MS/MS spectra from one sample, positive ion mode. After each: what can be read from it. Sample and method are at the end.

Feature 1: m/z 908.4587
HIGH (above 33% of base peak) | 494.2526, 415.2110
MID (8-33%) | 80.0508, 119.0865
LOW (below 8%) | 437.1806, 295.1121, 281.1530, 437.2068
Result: By mass alone: 119.0865 C9H11+, 80.0508 C5H6N+. Formula: undetermined. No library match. Retention 6.0 min.

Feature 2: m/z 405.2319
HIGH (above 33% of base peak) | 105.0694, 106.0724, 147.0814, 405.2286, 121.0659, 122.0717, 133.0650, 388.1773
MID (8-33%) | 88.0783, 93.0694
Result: By mass alone: 121.0659 C8H9O+. Formula: undetermined. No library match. Retention 5.7 min.

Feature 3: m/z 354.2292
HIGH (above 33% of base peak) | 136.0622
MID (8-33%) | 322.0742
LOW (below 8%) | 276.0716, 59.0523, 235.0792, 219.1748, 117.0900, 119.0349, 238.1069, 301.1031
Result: Formula: undetermined. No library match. Retention 4.1 min.

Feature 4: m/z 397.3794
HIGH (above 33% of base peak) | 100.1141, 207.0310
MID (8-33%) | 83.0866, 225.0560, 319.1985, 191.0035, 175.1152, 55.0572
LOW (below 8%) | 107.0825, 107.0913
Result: Best ion formula, uncertain: C24H49N2O2+. This scan alone may not settle the call. Retention 7.4 min.

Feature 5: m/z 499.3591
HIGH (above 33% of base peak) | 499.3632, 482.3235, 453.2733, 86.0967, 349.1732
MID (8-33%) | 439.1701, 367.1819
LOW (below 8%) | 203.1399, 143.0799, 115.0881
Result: By mass alone: 115.0881 C5H11N2O+, 86.0967 C5H12N+. Commonly read as 86.0967 (leucine or isoleucine immonium), though other structures fit. Formula: undetermined. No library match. Retention 7.0 min.

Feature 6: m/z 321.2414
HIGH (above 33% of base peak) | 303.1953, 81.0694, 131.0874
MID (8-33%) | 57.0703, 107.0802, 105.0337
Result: Best ion formula, uncertain: C20H33O3+. Retention 7.5 min.

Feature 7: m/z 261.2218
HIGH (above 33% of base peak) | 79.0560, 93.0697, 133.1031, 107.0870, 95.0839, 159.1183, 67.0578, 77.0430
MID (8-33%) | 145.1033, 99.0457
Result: Composition C18H29O+; not identified further. Retention 6.3 min.

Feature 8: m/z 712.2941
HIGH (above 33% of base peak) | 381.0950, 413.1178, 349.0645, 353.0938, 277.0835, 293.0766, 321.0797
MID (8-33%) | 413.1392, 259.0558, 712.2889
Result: Formula candidates: C35H47NNaO13+, score 0.10. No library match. Retention 4.6 min.

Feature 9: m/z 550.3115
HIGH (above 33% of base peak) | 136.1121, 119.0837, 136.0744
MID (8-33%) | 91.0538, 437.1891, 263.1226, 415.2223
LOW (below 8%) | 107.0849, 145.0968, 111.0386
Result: By mass alone: 145.0968 C6H13N2O2+, 136.1121 C9H14N+. Formula: undetermined. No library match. Retention 6.0 min.

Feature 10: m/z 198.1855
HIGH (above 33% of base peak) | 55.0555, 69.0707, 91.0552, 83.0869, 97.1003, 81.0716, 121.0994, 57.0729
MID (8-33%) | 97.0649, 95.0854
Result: Formula candidates: C12H24NO+, score 0.75. Top candidate: [M+H]+ of C12H23NO. Under C12H24NO+: main product ions: 97.1003 C7H13+, 97.0649 C6H9O+, 95.0854 C7H11+, 91.0552 C7H7+, 83.0869 C6H11+, 69.0707 C5H9+, 55.0555 C4H7+. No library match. Retention 6.5 min.

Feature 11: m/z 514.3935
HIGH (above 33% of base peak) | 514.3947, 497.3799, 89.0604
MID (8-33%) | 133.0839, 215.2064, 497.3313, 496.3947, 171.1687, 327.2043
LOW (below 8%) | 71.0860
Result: Best ion formula, uncertain: C25H56NO9+. This scan alone may not settle the call. Some main peaks are unassigned, so the spectrum may be mixed. Retention 6.7 min.

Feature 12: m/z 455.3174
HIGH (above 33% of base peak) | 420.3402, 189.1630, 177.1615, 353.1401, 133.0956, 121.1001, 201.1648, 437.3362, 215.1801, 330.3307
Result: Formula: undetermined. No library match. Retention 7.3 min.

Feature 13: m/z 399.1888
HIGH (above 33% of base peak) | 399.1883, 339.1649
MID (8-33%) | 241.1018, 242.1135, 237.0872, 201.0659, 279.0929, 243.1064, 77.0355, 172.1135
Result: By mass alone: 172.1135 C12H14N+. Formula: undetermined. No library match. Retention 4.7 min.

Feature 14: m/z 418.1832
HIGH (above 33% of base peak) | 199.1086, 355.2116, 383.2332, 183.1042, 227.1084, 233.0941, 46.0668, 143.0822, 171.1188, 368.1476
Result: Formula: undetermined. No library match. Retention 5.0 min.

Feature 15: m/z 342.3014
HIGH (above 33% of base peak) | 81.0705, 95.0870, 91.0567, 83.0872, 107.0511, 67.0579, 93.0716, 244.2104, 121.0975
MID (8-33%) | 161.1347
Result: Best ion formula, uncertain: C20H40NO3+. This scan alone may not settle the call. Some main peaks are unassigned, so the spectrum may be mixed. Retention 6.6 min.

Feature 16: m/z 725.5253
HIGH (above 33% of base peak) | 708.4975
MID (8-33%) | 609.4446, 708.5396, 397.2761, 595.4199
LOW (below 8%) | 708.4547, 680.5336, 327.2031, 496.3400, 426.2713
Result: Losses from the precursor: NH3 to 708.4975. Formula candidates: C40H73N2O9+, score 0.12. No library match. Retention 6.7 min.

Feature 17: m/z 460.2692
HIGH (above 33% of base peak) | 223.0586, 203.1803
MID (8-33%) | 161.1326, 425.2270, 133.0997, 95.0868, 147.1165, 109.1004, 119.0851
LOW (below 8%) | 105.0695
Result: Composition C26H38NO6+; not identified further. Retention 7.2 min.

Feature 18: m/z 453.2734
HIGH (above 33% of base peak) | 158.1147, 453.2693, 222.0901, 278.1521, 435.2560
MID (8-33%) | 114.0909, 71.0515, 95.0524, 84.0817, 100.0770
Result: By mass alone: 100.0770 C5H10NO+, 84.0817 C5H10N+. Formula: undetermined. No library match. Retention 5.0 min.

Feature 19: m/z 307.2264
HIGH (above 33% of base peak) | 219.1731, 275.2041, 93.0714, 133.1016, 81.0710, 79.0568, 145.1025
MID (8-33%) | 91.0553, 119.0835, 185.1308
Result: Composition C19H31O3+; not identified further. This scan alone may not settle the call. Retention 7.4 min.

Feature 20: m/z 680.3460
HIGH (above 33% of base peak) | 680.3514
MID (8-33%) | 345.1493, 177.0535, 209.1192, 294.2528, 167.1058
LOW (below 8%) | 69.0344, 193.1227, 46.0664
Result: By mass alone: 69.0344 C4H5O+, 46.0664 C2H8N+. Formula: undetermined. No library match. Retention 5.3 min.

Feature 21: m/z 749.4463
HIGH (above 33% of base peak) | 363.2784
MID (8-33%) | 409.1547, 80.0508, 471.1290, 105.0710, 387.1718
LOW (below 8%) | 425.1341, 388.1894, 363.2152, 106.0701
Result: By mass alone: 105.0710 C8H9+, 80.0508 C5H6N+. Formula: undetermined. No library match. Retention 5.4 min.

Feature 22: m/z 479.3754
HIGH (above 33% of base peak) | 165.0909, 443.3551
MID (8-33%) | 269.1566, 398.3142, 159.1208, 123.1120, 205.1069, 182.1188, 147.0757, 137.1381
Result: Losses from the precursor: 2 H2O to 443.3551. By mass alone: 147.0757 C5H11N2O3+. Formula: undetermined. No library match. Retention 7.7 min.

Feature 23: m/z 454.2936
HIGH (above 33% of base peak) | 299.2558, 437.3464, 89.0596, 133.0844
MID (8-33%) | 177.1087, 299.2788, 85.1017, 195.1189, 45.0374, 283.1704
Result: By mass alone: 89.0596 C4H9O2+, 85.1017 C6H13+. Commonly read as 89.0596 (polyethylene glycol unit), though other structures fit. Formula: undetermined. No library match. Retention 7.6 min.

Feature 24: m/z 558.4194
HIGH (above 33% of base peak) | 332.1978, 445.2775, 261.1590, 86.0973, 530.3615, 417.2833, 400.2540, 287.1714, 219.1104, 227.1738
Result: By mass alone: 86.0973 C5H12N+. Commonly read as 86.0973 (leucine or isoleucine immonium), though other structures fit. Formula: undetermined. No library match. Retention 6.7 min.

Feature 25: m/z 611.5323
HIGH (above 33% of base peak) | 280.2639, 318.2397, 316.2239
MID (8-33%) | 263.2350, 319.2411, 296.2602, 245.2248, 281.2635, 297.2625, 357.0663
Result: Formula: undetermined. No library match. Retention 6.9 min.

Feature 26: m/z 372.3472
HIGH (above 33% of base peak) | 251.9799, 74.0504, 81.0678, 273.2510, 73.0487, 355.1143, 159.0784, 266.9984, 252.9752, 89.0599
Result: By mass alone: 89.0599 C4H9O2+. Commonly read as 89.0599 (polyethylene glycol unit), though other structures fit. Formula: undetermined. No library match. Retention 7.5 min.

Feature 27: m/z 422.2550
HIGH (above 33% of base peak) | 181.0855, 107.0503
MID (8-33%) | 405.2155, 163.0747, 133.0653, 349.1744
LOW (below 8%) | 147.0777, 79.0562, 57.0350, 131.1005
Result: C23H36NO6+; most likely C23H32O6 as [M+NH4]+. No structure assigned. Estimated probability 0.84. Retention 5.7 min.
Peaks: 107.0503 C7H7O+; 133.0653 C9H9O+; 163.0747 C10H11O2+; 181.0855 C10H13O3+

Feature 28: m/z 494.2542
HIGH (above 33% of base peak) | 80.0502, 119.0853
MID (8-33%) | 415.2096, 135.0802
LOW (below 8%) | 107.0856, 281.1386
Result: Formula candidates: C29H36NO6+, score 0.51. Top candidate: [M+H]+ of C29H35NO6. Under C29H36NO6+: peaks explained: 415.2096 C24H31O6+, 135.0802 C9H11O+, 119.0853 C9H11+, 80.0502 C5H6N+. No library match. Retention 6.0 min.

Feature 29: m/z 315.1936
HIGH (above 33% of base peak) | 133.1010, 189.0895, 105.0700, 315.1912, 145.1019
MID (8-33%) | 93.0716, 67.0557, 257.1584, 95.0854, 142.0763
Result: Best ion formula, uncertain: C20H27O3+. Estimated probability 0.68. Retention 6.5 min.
Peaks: 95.0854 C7H11+; 105.0700 C8H9+; 133.1010 C10H13+; 145.1019 C11H13+

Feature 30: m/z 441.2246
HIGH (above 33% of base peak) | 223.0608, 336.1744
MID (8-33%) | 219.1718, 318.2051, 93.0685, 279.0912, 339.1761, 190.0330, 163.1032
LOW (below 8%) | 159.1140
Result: Best ion formula, uncertain: C26H33O6+. This ion alone may not settle the call. Estimated probability 0.50. Retention 6.8 min.
Peaks: 223.0608 C11H11O5+; 336.1744 C22H24O3+•; 339.1761 C25H23O+

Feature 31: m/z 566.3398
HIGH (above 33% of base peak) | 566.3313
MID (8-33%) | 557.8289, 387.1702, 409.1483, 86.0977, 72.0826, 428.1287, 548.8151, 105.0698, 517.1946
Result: By mass alone: 105.0698 C8H9+, 86.0977 C5H12N+. Commonly read as 86.0977 (leucine or isoleucine immonium), though other structures fit. Formula: undetermined. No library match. Retention 5.4 min.

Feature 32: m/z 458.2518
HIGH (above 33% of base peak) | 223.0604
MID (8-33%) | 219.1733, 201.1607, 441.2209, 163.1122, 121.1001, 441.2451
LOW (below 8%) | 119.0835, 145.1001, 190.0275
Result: C26H36NO6+; most likely C26H32O6 as [M+NH4]+. No structure assigned. Estimated probability 0.73. Retention 6.8 min.
Peaks: 163.1122 C11H15O+; 219.1733 C15H23O+; 223.0604 C11H11O5+

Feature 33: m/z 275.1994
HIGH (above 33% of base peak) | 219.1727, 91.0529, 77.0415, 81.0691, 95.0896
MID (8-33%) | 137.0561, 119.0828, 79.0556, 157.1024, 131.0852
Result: By mass alone: 79.0556 C6H7+. Formula: undetermined. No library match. Retention 6.8 min.

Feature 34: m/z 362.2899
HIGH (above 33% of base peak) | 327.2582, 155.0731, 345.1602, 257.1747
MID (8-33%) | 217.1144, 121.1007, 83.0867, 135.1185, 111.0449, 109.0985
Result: By mass alone: 83.0867 C6H11+. Formula: undetermined. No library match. Retention 6.8 min.

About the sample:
Source given for the study: unidentified soil organisms
MS platform: TripleTOF 5600
Method: positive mode, TripleTOF 5600
Material: soil
Data set: Nitrogen deposition soil samples
